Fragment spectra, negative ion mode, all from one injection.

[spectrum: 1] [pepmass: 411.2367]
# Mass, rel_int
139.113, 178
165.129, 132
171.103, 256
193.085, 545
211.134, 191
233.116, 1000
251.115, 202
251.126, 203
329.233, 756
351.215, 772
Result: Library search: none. No confident formula. Mass differences fit C2H4O2 to 351.215. Small ions: 171.103 C9H15O3-, 165.129 C11H17O-, 139.113 C9H15O-. CE 27.5.

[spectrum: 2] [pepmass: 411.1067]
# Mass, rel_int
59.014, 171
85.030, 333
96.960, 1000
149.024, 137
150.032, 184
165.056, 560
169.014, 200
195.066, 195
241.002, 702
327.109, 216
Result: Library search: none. No confident formula. Small ions: 85.030 C4H5O2-, 59.014 C2H3O2-. CE 27.5.

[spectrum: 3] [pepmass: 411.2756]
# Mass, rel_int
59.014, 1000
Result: Ion C23H39O6-, likely [M-H]- of C23H40O6; structure open. Estimated probability 0.86. CE 27.5.
Peak formulas, by exact mass: 59.014: C2H3O2-

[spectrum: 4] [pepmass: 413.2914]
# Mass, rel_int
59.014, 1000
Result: Ion C23H41O6-, likely [M-H]- of C23H42O6; structure open. Estimated probability 0.81. CE 27.5.
Peak formulas, by exact mass: 59.014: C2H3O2-

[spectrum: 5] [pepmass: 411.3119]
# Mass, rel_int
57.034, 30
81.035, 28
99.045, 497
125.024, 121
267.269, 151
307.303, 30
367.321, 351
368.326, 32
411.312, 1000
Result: Ion C24H43O5-, likely [M-H]- of C24H44O5; structure open. Estimated probability 0.89. CE 27.5.
Peak formulas, by exact mass: 57.034: C3H5O-; 81.035: C5H5O-; 99.045: C5H7O2-; 125.024: C6H5O3-; 267.269: C18H35O-; 411.312: precursor

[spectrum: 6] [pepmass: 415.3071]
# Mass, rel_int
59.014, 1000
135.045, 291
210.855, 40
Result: Ion C23H43O6-, likely [M-H]- of C23H44O6; structure open. Estimated probability 0.84. CE 27.5.
Peak formulas, by exact mass: 59.014: C2H3O2-; 135.045: C8H7O2-

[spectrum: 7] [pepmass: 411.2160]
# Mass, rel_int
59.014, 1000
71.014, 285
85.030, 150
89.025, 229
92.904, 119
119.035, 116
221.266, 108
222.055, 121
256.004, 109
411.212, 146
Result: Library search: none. No confident formula. Small ions: 119.035 C4H7O4-, 89.025 C3H5O3-, 85.030 C4H5O2-, 71.014 C3H3O2-, 59.014 C2H3O2-. Often a marker: 89.025 (lactate); isomers are possible. CE 27.5.

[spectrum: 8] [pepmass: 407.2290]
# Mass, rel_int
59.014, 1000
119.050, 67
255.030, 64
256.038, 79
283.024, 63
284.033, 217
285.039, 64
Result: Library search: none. Tentative formulas, best first: C19H35O9- (44% of fragment height). Under C19H35O9-: fragment formulas: 119.050 C8H7O-, 59.014 C2H3O2-. CE 27.5.

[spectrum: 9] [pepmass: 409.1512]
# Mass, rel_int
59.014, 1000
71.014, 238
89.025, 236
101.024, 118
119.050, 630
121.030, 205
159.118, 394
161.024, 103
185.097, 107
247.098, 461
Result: Ion C20H25O9-, likely [M-H]- of C20H26O9; structure open. Estimated probability 0.83. CE 27.5.
Peak formulas, by exact mass: 59.014: C2H3O2-; 71.014: C3H3O2-; 89.025: C3H5O3-; 101.024: C4H5O3-; 119.050: C8H7O-; 121.030: C7H5O2-; 159.118: C12H15-; 161.024: C9H5O3-; 185.097: C13H13O-; 247.098: C14H15O4-

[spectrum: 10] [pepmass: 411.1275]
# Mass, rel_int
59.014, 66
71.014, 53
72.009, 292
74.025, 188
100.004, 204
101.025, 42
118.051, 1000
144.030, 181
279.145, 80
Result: Likely N6-Threonylcarbamoyladenosine, CC(O)C(NC(=O)Nc1ncnc2c1ncn2C1OC(CO)C(O)C1O)C(=O)O (C15H20N6O8, [M-H]-). Estimated probability 0.84. CE 27.5.
Candidates for C15H20N6O8 [M-H]-, with the chance of each: N6-Threonylcarbamoyladenosine, CC(O)C(NC(=O)Nc1ncnc2c1ncn2C1OC(CO)C(O)C1O)C(=O)O 0.84; other 0.16
Peak formulas, by exact mass: 59.014: C2H3O2- acetate or sugar cross-ring ion; 71.014: C3H3O2-; 72.009: C2H2NO2-; 74.025: C2H4NO2- glycinate; 100.004: C3H2NO3-; 101.025: C4H5O3-; 118.051: C4H8NO3-; 144.030: C5H6NO4-

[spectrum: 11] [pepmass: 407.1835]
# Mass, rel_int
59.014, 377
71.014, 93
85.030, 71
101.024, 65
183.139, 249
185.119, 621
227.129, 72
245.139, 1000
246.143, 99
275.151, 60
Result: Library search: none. Tentative formulas, best first: C20H27N2O7- (81% of fragment height). Small ions: 101.024 C4H5O3-, 85.030 C4H5O2-, 71.014 C3H3O2-, 59.014 C2H3O2-. CE 27.5.

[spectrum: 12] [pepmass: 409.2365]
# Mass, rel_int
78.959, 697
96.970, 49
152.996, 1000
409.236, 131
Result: Probably LPA 16:0, C19H39O7P, as [M-H]-. Estimated probability 0.84. CE 27.5.
Peak formulas, by exact mass: 78.959: O3P-; 96.970: H2O4P-; 152.996: C3H6O5P-; 409.236: precursor

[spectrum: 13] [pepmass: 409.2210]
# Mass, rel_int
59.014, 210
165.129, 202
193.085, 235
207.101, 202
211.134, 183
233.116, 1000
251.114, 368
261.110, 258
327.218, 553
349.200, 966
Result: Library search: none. No confident formula. Mass differences fit C2H4O2 to 349.200. Small ions: 165.129 C11H17O-, 59.014 C2H3O2-. CE 27.5.

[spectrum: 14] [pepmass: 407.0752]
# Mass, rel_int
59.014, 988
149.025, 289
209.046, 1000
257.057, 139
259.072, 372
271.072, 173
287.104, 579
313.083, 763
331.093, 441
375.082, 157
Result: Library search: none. No confident formula. Small ions: 59.014 C2H3O2-. CE 27.5.

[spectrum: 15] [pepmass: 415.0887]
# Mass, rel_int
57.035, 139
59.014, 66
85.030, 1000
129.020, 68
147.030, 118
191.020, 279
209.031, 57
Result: Tentatively 2-O-sinapoyl-glucaric acid, COc1cc(C=CC(=O)OC(C(=O)O)C(O)C(O)C(O)C(=O)O)cc(OC)c1O (C17H20O12, [M-H]-). Class: Organooxygen compounds. Estimated probability 0.68. CE 27.5.
Candidates for C17H20O12 [M-H]-, with the chance of each: 2-O-sinapoyl-glucaric acid, COc1cc(C=CC(=O)OC(C(=O)O)C(O)C(O)C(O)C(=O)O)cc(OC)c1O 0.68; other 0.32
Peak formulas, by exact mass: 57.035: C3H5O-; 59.014: C2H3O2-; 85.030: C4H5O2-; 129.020: C5H5O4-; 147.030: C5H7O5-; 191.020: C6H7O7-; 209.031: C6H9O8-

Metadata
Source given for the study: Rhynchosia volubilis
Acquired on: Q Exactive
Title: Reference metabolome of Rhynchosia volubilis, several tissues, redundant spectra removed
